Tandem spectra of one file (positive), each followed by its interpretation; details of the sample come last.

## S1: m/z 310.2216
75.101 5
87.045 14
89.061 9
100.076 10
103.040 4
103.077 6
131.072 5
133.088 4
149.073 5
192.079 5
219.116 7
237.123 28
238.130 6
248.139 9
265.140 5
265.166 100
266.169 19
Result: Losses from the precursor: C2H7N to 265.166. Low-mass fragments fit 100.076 C5H10NO+, 87.045 C4H7O2+. Formula candidates: C14H32NO6+, score 0.19. Eluted at 2.2 min.

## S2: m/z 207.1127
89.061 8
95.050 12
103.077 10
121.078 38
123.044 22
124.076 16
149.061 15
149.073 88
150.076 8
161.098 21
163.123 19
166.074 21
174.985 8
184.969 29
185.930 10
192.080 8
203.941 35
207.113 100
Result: Composition C11H15N2O2+; not identified further. A better scan would help confirm this. Much of the strong signal is not assigned to this ion. Eluted at 2.3 min.

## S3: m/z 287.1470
114.093 2
145.075 3 C9H9N2+ (loss of C4H11N2NaO2)
158.117 5 C8H16NO2+ (loss of C5H4N3Na)
179.002 1
189.067 2 C10H9N2O2+ (loss of C3H11N2Na)
214.058 39 C9H9N3NaO2+ (loss of C4H11N)
215.065 4
215.082 1
237.911 2
265.899 1
270.127 2
287.147 100 C13H20N4NaO2+ (precursor)
Result: Best ion formula, uncertain: C13H20N4NaO2+. Another ion of the same compound would help confirm this. Confidence 0.76. Eluted at 2.2 min.

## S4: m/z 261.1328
83.050 10 C5H7O+ (loss of C7H14O5)
89.060 5 C4H9O2+ (loss of C8H12O4)
101.060 2
111.044 14 C6H7O2+ (loss of C6H14O4)
113.060 4
127.075 8 C7H11O2+ (loss of C5H10O4)
129.055 7 C6H9O3+ (loss of C6H12O3)
137.060 2
155.070 100
156.073 10
173.081 25 C8H13O4+ (loss of C4H8O2)
174.084 3
217.107 6 C10H17O5+ (loss of C2H4O)
244.071 9
261.133 27 C12H21O6+ (precursor)
Result: Best ion formula, uncertain: C12H21O6+. Confidence 0.60. Eluted at 2.2 min.
Candidates for C12H20O6 [M+H]+, with the chance of each: 48% 1,4,7,10-tetraoxacyclohexadecane-11,16-dione, O=C1CCCCC(=O)OCCOCCOCCO1 | 52% other

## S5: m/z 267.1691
75.100 3
83.086 27 C6H11+ (loss of C8H12N2O3)
84.045 2
84.090 2
89.060 3
102.056 7
106.065 2
123.092 7 C7H11N2+ (loss of C7H12O3)
124.076 2
149.071 29 C8H9N2O+ (loss of C6H14O2)
150.077 3
167.081 100 C8H11N2O2+ (loss of C6H12O)
168.085 11
184.133 10 C10H18NO2+ (loss of C4H5NO)
185.139 2
193.097 5 C10H13N2O2+ (loss of C4H10O)
223.107 4
249.161 2
Result: Best ion formula, uncertain: C14H23N2O3+. Confidence 0.86. Eluted at 2.2 min.

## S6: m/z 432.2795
83.050 5 C5H7O+
87.044 6 C4H7O2+
89.060 100 C4H9O2+ from *CCOCCO
90.063 5
111.044 10 C6H7O2+
127.075 4
129.055 4
133.086 76
134.089 6
155.070 79
156.074 5
173.081 17 C8H13O4+
177.112 22 C8H17O4+ from *CCOCCOCCOCCO
217.107 11 C10H17O5+
221.138 4
389.180 7
415.253 21 C18H39O10+ (loss of NH3)
416.256 6
Result: [M+NH4]+ of C18H38O10, probably Nonaethylene glycol, OCCOCCOCCOCCOCCOCCOCCOCCOCCO. Likely class: Organooxygen compounds. Confidence 0.83. Eluted at 2.2 min.
Candidates for C18H38O10 [M+NH4]+, with the chance of each: 83% Nonaethylene glycol, OCCOCCOCCOCCOCCOCCOCCOCCOCCO | 17% other

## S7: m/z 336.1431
145.074 2 C7H10N2Na+ (loss of C9H9N3O2)
188.080 2 C8H11N3NaO+ (loss of C8H8N2O)
214.058 12 C9H9N3NaO2+ (loss of C7H10N2)
215.062 2
319.116 2 C16H16N4NaO2+ (loss of NH3)
320.123 1
336.142 100 C16H19N5NaO2+ (precursor)
Result: Ion C16H19N5NaO2+, likely [M+Na]+ of C16H19N5O2; structure open. Confidence 0.82. Eluted at 2.1 min.

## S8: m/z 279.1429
83.050 7 C5H7O+ (loss of C7H16O6)
88.076 9
89.060 16 C4H9O2+ (loss of C8H14O5)
101.060 9 C5H9O2+ (loss of C7H14O5)
111.044 20 C6H7O2+ (loss of C6H16O5)
129.056 7
133.087 4
149.023 6 C8H5O3+ (loss of C4H18O4)
151.096 16 C6H15O4+ (loss of C6H8O3)
155.070 56
156.076 6
173.060 4
173.081 100 C8H13O4+ (loss of C4H10O3)
174.084 12
217.107 6 C10H17O5+ (loss of C2H6O2)
219.076 4
261.133 32 C12H21O6+ (loss of H2O)
262.136 6
Result: [M+H]+ of C12H22O7; a weak lead is O=C(CCCCC(=O)OCCOCCO)OCCO or something close to it. Likely class: Fatty Acyls. Confidence 0.52. Eluted at 2.2 min.
Candidates for C12H22O7 [M+H]+, with the chance of each: 27% O=C(CCCCC(=O)OCCOCCO)OCCO | 3% 6-[2-[2-(2-hydroxyethoxy)ethoxy]ethoxy]-6-oxohexanoic acid, O=C(O)CCCCC(=O)OCCOCCOCCO | 70% other

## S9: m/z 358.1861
89.061 10
103.076 4 C5H11O2+
122.084 12 C7H10N2+•
123.092 49 C7H11N2+
133.088 6
149.071 41 C8H9N2O+
149.107 14 C9H13N2+
150.076 4
166.097 24 C8H12N3O+ (loss of C10H12N2O2)
167.118 100 C9H15N2O+ (loss of C9H9N3O2)
168.122 9
175.089 10
192.080 4
193.097 20 C10H13N2O2+ (loss of C8H11N3O)
194.103 3
314.162 6 C16H20N5O2+ (loss of C2H4O)
315.180 6 C17H23N4O2+ (loss of HNCO)
358.187 18 C18H24N5O3+ (precursor)
Result: Ion C18H24N5O3+, likely [M+H]+ of C18H23N5O3; structure open. Confidence 0.87. Eluted at 2.2 min.

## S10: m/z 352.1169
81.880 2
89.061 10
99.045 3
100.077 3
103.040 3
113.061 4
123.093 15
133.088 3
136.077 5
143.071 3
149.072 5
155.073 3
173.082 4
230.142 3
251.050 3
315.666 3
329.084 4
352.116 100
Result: Low-mass fragments fit 143.071 C7H11O3+, 100.077 C5H10NO+, 99.045 C5H7O2+. Eluted at 2.2 min.

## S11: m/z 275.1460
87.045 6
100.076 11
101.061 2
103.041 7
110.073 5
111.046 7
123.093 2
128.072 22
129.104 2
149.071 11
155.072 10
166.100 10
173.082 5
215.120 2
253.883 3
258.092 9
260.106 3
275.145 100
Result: Composition C11H24NaO6+; not identified further. Another ion of the same compound would help confirm this. Eluted at 2.2 min.

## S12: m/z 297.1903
89.060 88 C4H9O2+
99.044 7 C5H7O2+ (loss of C8H22O5)
103.076 100 C5H11O2+ (loss of C8H18O5)
104.079 6
107.070 17 C4H11O3+ (loss of C9H18O4)
133.086 40
147.101 19 C7H15O3+ (loss of C6H14O4)
149.071 78
155.070 14
173.081 22
177.112 7 C8H17O4+ (loss of C5H12O3)
192.076 39
193.097 9
217.107 9 C10H17O5+ (loss of C3H12O2)
219.076 13
236.103 11
255.134 14
261.133 16
Result: [M+H]+ of C13H28O7; a weak lead is hexaethylene glycol monomethyl ether, COCCOCCOCCOCCOCCOCCO or something close to it. Likely class: Organooxygen compounds. Confidence 0.51. Eluted at 2.1 min.
Candidates for C13H28O7 [M+H]+, with the chance of each: 43% hexaethylene glycol monomethyl ether, COCCOCCOCCOCCOCCOCCO | 57% other

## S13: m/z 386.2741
87.044 7 C4H7O2+
89.060 71 C4H9O2+
103.039 7 C4H7O3+
103.076 100 C5H11O2+
104.079 6
117.055 5 C5H9O3+
133.086 65
134.089 5
147.101 50 C7H15O3+
148.105 5
177.112 24 C8H17O4+
193.097 9
239.149 6 C10H23O6+ (loss of C7H17NO2)
253.164 4
297.190 4
341.216 78 C15H33O8+ (loss of C2H7N)
342.220 15
386.274 48 C17H40NO8+ (precursor)
Result: Best ion formula, uncertain: C17H40NO8+. Confidence 0.59. Eluted at 2.3 min.

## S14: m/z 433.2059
83.050 6 C5H7O+
89.060 25 C4H9O2+
101.060 2
111.044 14 C6H7O2+
127.075 4 C7H11O2+
129.055 5 C6H9O3+
133.086 17
155.070 100
156.073 9
173.081 20 C8H13O4+
174.084 2
177.112 5 C8H17O4+
217.107 15 C10H17O5+
261.133 3
389.180 9 C18H29O9+ (loss of C2H4O)
390.184 2
415.252 4
433.207 39 C20H33O10+ (precursor)
Result: [M+H]+ of C20H32O10; a weak lead is 1,4,7,14,17,20-hexaoxacyclohexacosane-8,13,21,26-tetrone, O=C1CCCCC(=O)OCCOCCOC(=O)CCCCC(=O)OCCOCCO1 or something close to it. Confidence 0.50. Eluted at 2.3 min.
Candidates for C20H32O10 [M+H]+, with the chance of each: 33% 1,4,7,14,17,20-hexaoxacyclohexacosane-8,13,21,26-tetrone, O=C1CCCCC(=O)OCCOCCOC(=O)CCCCC(=O)OCCOCCO1 | 67% other

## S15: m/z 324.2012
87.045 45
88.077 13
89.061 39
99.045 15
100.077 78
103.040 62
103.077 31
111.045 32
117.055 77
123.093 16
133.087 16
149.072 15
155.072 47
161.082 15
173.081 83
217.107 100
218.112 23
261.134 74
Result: Composition C14H30NO7+; not identified further. A better scan would help confirm this. Eluted at 2.1 min.

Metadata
Sample origin: Homo sapiens
Instrument: Q Exactive
Study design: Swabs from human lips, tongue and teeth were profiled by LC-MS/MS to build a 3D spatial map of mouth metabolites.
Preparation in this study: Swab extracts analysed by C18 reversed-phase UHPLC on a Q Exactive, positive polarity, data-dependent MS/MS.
Material: mouth swab
Method: C18 RP-UHPLC, Q Exactive, positive mode
Title: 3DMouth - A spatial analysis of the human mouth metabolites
